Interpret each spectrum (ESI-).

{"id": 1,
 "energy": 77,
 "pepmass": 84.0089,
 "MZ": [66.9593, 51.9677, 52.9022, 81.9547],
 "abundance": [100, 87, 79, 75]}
Ion C3H2NO2-, likely [M-H]- of C3H3NO2; structure open. Retention time: 24.2 min.

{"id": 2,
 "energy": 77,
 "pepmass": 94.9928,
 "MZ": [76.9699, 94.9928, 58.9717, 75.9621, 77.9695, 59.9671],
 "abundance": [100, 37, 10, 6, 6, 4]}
Reads as inorganic or metal-containing ion. Confidence 0.80. The spectrum may be mixed. Retention time: 24.1 min.

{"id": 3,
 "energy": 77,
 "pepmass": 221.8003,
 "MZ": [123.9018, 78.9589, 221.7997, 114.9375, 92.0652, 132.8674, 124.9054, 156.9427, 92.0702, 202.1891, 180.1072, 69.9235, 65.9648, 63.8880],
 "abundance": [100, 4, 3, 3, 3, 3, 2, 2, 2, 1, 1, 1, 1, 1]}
Reads as inorganic or metal-containing ion. Confidence 0.80. Retention time: 23.9 min.

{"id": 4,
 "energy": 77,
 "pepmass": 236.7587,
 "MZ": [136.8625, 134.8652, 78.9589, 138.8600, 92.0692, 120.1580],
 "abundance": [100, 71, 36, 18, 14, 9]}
Reads as inorganic or metal-containing ion. Confidence 0.80. Retention time: 23.9 min.

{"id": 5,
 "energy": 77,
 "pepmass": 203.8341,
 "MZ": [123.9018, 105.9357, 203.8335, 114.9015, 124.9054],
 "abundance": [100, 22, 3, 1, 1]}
Reads as inorganic or metal-containing ion. Confidence 0.80. Retention time: 24.2 min.

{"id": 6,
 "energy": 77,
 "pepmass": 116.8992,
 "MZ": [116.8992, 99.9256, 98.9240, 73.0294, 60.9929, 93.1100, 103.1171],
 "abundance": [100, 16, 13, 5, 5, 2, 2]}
Reads as inorganic or metal-containing ion. Confidence 0.80. The spectrum may be mixed. Retention time: 24.1 min.

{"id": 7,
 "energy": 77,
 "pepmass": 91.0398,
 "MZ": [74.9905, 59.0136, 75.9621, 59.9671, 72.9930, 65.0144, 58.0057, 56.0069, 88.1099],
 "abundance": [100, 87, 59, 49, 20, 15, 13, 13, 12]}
Tentative composition C3H7O3-. The spectrum may be mixed. Retention time: 24.1 min.

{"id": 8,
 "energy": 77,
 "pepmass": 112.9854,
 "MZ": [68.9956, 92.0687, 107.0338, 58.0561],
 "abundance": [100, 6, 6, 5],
 "ion": ["CF3-", "", "", ""]}
Likely Trifluoroacetic acid, O=C(O)C(F)(F)F (C2HF3O2, [M-H]-). Likely class: Carboxylic acids and derivatives. Confidence 0.77. Retention time: 24.1 min.
Ranked candidates for C2HF3O2 [M-H]-: Trifluoroacetic acid, O=C(O)C(F)(F)F (77%); not listed (23%)

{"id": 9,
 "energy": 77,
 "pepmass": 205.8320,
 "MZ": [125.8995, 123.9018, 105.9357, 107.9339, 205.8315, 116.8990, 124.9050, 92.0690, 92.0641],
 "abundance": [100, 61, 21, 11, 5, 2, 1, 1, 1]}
Reads as inorganic or metal-containing ion. Confidence 0.80. Retention time: 23.9 min.

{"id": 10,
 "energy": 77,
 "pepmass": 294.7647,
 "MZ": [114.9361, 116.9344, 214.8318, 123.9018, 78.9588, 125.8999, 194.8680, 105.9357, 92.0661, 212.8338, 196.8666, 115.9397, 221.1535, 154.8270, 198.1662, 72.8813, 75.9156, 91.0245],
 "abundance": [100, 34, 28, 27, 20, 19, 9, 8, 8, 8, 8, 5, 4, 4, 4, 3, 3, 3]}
Reads as inorganic or metal-containing ion. Confidence 0.80. Retention time: 24.1 min.

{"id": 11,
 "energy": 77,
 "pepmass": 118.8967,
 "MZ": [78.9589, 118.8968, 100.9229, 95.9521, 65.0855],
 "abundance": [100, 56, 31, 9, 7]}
Reads as inorganic or metal-containing ion. Confidence 0.65. The spectrum may be mixed. Retention time: 24.1 min.

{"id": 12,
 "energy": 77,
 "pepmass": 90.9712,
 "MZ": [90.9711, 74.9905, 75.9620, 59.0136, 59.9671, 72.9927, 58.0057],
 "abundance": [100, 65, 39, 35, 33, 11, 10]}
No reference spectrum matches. No formula scored well. Retention time: 24.0 min.

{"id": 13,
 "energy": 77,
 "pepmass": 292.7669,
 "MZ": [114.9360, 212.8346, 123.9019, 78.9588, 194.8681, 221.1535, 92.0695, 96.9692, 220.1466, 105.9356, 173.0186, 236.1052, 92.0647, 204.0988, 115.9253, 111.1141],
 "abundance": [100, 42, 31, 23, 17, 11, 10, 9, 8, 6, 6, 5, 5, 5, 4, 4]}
Reads as inorganic or metal-containing ion. Confidence 0.80. Retention time: 23.8 min.

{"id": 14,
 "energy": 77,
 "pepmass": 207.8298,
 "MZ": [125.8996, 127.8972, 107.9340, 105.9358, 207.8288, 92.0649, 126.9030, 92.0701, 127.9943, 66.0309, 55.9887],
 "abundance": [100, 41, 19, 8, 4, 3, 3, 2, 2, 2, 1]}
Reads as inorganic or metal-containing ion. Confidence 0.80. Retention time: 23.9 min.

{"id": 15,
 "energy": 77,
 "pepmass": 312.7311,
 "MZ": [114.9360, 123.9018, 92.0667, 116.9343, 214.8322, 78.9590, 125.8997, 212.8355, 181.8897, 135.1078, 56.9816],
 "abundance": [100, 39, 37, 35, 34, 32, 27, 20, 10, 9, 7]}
Reads as inorganic or metal-containing ion. Confidence 0.80. Retention time: 23.8 min.

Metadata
Mass spectrometer: Thermo Q Exactive Orbitrap
Preparation in this study: Cells quenched with liquid nitrogen, extracted with ice-cold methanol by freeze/thaw cycles, dried and resuspended. ZIC-pHILIC HILIC on Dionex 3000 with Q Exactive Orbitrap, positive/negative polarity switching, full scan.
Study design: Ovarian cancer cell lines OVCAR-5 and CaOV3 and their carboplatin-resistant derivatives were compared by untargeted metabolomics to find features of chemoresistance. Media-only controls, extraction blanks and pooled QCs were also run.
Sample metadata: run type: pooled QC; method: MS/MS negative mode; chromatography: HILIC; SeQuant ZIC-pHILIC (150 x 4.2 mm, 5 um); material: Cultured cells
Data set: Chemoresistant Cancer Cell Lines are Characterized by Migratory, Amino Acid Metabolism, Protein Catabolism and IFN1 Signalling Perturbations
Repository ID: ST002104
